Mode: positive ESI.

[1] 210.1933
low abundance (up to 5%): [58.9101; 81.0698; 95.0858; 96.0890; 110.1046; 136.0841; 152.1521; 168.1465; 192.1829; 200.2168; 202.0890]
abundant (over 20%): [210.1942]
Mass differences fit H2O to 192.1829, C3H6 to 168.1465. Composition C14H25O+; not identified further. The selected precursor is its M+1 isotope peak. Observed at 2.2 min. Energy setting: 23.

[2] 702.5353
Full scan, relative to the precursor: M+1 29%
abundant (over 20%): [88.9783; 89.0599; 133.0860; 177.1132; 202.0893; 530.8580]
Ion C35H76NO12+, likely [M+NH4]+ of C35H72O12; structure open. Observed at 4.2 min. Energy setting: 23.

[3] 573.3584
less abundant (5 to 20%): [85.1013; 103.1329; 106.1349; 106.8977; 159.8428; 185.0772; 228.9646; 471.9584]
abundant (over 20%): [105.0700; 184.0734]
Unknown. The spectrum may be mixed. Observed at 4.5 min. Energy setting: 23.

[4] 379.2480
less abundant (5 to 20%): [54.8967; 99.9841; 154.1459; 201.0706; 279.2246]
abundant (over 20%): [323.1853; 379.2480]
Mass differences fit C4H8 to 323.1853. Tentative composition C22H35O5+. Another ion of the same compound would help confirm this. Observed at 2.5 min. Energy setting: 23.

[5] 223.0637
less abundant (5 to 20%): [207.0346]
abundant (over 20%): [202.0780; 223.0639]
Likely calcium adduct ion: CaC10H15O3+. Observed at 0.5 min. Energy setting: 23.

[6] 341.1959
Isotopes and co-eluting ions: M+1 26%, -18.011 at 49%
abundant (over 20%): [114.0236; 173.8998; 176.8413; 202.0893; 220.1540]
Tentative composition C18H29O6+. Another ion of the same compound would help confirm this. Some main peaks are unassigned, so the spectrum may be mixed. Observed at 3.1 min. Energy setting: 23.

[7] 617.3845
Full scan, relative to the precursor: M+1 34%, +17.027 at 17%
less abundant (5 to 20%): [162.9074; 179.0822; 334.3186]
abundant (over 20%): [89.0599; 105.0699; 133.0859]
Unknown. Observed at 4.4 min. Energy setting: 23.

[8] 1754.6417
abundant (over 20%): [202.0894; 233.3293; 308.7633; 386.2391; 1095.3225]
Tentative composition C80H107Cl2N11O27P+. Observed at 0.6 min. Energy setting: 23.
Candidates for C80H106Cl2N11O27P [M+H]+, with the chance of each: Telavancin, CCCCCCCCCCNCCNC1(C)CC(OC2C(Oc3c4cc5cc3Oc3ccc(cc3Cl)C(O)C3NC(=O)C(NC(=O)C5NC(=O)C(CC(N)=O)NC(=O)C(NC(=O)C(CC(C)C)NC)C(O)c5ccc(c(Cl)c5)O4)c4ccc(O)c(c4)-c4c(cc(O)c(CNCP(=O)(O)O)c4O)C(C(=O)O)NC3=O)OC(CO)C(O)C2O)OC(C)C1O: 41%; something else: 59%

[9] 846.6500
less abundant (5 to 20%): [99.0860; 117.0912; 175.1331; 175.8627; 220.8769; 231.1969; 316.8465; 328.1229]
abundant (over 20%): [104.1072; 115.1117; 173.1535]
No annotation. Observed at 4.9 min. Energy setting: 23.

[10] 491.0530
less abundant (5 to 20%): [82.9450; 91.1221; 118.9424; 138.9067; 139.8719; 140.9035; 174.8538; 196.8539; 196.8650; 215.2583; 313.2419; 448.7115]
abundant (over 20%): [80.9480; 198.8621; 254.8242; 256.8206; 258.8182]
Reads as inorganic or metal-containing ion. Observed at 1.4 min. Energy setting: 23.

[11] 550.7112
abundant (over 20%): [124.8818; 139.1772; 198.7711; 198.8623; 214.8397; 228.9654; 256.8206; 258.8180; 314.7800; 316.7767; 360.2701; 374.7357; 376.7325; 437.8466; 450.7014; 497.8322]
Reads as inorganic or metal-containing ion. Observed at 1.4 min. Energy setting: 23.

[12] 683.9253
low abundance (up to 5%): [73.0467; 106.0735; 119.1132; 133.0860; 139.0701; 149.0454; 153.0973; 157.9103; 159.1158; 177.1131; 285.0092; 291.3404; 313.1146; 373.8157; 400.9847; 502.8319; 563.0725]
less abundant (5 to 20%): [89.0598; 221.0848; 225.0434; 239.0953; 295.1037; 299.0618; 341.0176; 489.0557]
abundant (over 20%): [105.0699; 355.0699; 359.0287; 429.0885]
Reads as siloxane background ion. The spectrum may be mixed. Observed at 4.4 min. Energy setting: 23.

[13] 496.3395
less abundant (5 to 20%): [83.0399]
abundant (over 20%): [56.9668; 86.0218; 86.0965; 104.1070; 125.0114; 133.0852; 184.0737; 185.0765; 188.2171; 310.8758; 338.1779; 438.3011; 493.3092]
Composition C24H51NO7P+; not identified further. May be an in-source fragment. The spectrum may be mixed. Observed at 4.9 min. Energy setting: 23.

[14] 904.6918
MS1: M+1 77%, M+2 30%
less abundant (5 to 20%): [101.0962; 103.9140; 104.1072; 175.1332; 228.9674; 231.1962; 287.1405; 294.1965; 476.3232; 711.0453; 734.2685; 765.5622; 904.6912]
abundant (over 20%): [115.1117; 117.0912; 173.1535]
Tentative composition C46H98NO15+. Observed at 5.0 min. Energy setting: 23.
Candidates for C46H94O15 [M+NH4]+, with the chance of each: CCCCOCC(C)OCC(C)OCC(C)OCC(C)OCC(C)OCC(C)OCC(C)OCC(C)OCC(C)OCC(C)OCC(C)OCC(C)OCC(C)OCC(C)O: 43%; CCCCOC(C)COC(C)COC(C)COC(C)COC(C)COC(C)COC(C)COC(C)COC(C)COC(C)COC(C)COC(C)COC(C)COC(C)CO: 9%; something else: 48%

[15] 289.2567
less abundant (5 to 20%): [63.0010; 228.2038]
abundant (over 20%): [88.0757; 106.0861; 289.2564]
[M+H]+ of C16H33NO3: Lauryl diethanolamide, CCCCCCCCCCCC(=O)N(CCO)CCO, or an isomer much like it. Likely class: Fatty Acyls. The selected precursor is its M+1 isotope peak. The spectrum may be mixed. Observed at 3.0 min. Energy setting: 23.

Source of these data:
Sample origin: Homo sapiens
Acquired on: Thermo Orbitrap Exploris 240
Study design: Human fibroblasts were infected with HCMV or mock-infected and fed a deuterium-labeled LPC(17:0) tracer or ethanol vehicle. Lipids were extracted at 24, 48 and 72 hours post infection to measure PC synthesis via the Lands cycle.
Time: 72 hours post infection
Material: cultured fibroblast cells
Strain: HFF-hTERT fibroblasts
Treatment: HCMV infection (TB40/E-GFP)
Sample: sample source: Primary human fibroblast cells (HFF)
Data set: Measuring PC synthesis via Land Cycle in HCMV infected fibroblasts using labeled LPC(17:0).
